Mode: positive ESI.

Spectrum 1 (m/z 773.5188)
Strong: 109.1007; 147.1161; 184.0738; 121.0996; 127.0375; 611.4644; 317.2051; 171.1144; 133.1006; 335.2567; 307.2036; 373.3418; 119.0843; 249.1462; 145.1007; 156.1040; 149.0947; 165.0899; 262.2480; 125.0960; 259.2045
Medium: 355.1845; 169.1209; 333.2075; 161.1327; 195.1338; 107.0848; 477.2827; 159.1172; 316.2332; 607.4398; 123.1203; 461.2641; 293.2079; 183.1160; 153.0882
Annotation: Mass differences fit C6H10O5 to 611.4644. Fragments with one fitting formula: 147.1161 C11H15+, 145.1007 C11H13+, 125.0960 C8H13O+, 119.0843 C9H11+, 109.1007 C8H13+, 107.0848 C8H11+. No formula scored well. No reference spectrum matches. RT = 15.6 min

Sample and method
Organism or sample type: Oldenlandia diffusa
Instrument: 6545 Q-TOF LC/MS
Preparation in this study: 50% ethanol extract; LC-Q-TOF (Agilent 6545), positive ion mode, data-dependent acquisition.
Extract: 50% ethanol
Material: herbal medicine (traditional Chinese medicine) extract
Title: TCM BHSSC 50% EtOH extract Positive ion data
Keywords: TCM, 50% EtOH extract
Accession: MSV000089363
